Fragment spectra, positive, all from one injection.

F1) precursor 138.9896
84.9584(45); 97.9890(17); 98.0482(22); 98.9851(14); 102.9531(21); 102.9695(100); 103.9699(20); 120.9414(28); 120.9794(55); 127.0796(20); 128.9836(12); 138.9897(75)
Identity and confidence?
Reads as inorganic or metal-containing ion. Retention 108 s.

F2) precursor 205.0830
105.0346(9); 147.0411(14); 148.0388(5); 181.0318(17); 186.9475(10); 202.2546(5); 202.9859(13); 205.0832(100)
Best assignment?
Ion formula C10H14NaO3+; adduct and structure open. This ion alone may not settle the call. Retention 111 s.

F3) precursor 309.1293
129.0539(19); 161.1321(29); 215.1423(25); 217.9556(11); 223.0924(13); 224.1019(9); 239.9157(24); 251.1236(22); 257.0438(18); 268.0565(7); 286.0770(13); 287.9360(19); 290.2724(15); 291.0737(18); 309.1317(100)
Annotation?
Tentative composition C14H22NaO6+. This ion alone may not settle the call. Retention 95 s.

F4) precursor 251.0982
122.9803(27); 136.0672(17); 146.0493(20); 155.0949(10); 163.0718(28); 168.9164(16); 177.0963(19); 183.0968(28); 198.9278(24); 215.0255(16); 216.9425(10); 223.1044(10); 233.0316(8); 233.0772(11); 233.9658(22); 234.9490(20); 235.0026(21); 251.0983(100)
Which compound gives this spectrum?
Tentative composition C10H16N2NaO4+. This ion alone may not settle the call. Retention 79 s.

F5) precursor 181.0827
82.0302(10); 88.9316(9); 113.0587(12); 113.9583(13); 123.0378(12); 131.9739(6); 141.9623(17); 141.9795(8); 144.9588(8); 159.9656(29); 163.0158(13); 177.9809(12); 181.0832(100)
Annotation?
Reads as inorganic or metal-containing ion. A better scan would help confirm this. Retention 100 s.

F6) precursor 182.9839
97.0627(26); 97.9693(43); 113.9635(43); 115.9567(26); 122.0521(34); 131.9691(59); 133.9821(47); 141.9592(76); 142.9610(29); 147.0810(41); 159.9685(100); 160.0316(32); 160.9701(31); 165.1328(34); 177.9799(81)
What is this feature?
Reads as inorganic or metal-containing ion. Retention 71 s.

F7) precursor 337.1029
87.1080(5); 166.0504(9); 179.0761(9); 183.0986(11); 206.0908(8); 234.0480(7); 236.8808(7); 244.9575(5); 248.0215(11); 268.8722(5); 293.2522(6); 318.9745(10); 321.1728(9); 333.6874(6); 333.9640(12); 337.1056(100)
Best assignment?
Ion formula C18H18NaO5+; adduct and structure open. This ion alone may not settle the call. Retention 88 s.

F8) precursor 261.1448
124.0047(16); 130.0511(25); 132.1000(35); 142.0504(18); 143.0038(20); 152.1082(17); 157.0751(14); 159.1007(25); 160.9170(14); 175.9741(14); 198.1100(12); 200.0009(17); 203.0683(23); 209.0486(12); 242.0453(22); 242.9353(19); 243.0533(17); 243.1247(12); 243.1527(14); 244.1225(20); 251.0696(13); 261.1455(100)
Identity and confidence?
Ion formula C11H21N2O5+; adduct and structure open. A better scan would help confirm this. Retention 94 s.

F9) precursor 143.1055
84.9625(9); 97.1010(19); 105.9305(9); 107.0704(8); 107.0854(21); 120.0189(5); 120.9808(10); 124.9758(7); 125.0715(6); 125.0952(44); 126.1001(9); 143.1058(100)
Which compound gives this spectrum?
C8H15O2+; most likely C8H14O2 as [M+H]+. No structure assigned. A better scan would help confirm this. Retention 76 s.
Fragment ions: 97.1010: C7H13+ | 107.0854: C8H11+ | 125.0952: C8H13O+ | 143.1058: C8H15O2+ precursor
Possible structures for C8H14O2 [M+H]+ (probability): CCCC1CCCC(=O)O1: 0.32 | 4-butyl-2-methylidene-1,3-dioxolane, C=C1OCC(CCCC)O1: 0.07 | 5-ethyl-3,5-dimethyloxolan-2-one, CCC1(C)CC(C)C(=O)O1: 0.06 | other: 0.55

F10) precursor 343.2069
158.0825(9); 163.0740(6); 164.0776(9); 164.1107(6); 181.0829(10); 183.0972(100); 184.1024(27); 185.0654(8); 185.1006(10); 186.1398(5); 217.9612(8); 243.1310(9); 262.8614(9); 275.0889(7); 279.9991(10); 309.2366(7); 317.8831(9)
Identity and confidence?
Ion formula C16H32NaO6+; adduct and structure open. A better scan would help confirm this. Retention 75 s.
Fragment ions: 181.0829: C8H14NaO3+ | 183.0972: C8H16NaO3+

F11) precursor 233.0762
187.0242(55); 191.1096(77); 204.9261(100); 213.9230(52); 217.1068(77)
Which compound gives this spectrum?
Ion formula C11H14NaO4+; adduct and structure open. This ion alone may not settle the call. Retention 89 s.

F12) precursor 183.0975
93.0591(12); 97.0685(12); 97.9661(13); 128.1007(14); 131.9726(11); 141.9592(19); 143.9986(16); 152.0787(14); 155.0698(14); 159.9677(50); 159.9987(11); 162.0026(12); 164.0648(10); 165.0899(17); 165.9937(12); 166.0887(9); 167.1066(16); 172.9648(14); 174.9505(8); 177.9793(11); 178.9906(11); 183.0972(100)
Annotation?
Tentative composition C6H11N6O+. A better scan would help confirm this. Much of the strong signal is not assigned to this ion. Retention 104 s.

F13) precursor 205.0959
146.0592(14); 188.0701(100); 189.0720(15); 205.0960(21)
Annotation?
[M+H]+ of C11H12N2O2, probably Tryptophan, NC(Cc1c[nH]c2ccccc12)C(=O)O. Class: Indoles and derivatives. Retention 72 s.
Fragment ions: 146.0592: C9H8NO+ | 188.0701: C11H10NO2+ | 205.0960: C11H13N2O2+ precursor
Possible structures for C11H12N2O2 [M+H]+ (probability): Tryptophan, NC(Cc1c[nH]c2ccccc12)C(=O)O: 0.83 | other: 0.17

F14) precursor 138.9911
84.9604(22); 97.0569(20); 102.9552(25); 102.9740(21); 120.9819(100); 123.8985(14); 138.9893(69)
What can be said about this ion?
Reads as inorganic or metal-containing ion. Retention 96 s.

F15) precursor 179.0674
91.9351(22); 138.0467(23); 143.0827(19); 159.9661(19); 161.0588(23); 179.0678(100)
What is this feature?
Tentative composition C8H12NaO3+. This ion alone may not settle the call. Retention 93 s.

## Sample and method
Organism: Homo sapiens
Acquired on: maXis
Run details: method: reverse phase C18, positive ESI, Maxis Impact II; material: skin swab, lower back; clinical group: healthy; time: Week 5
Dataset: Lululemon clothes study
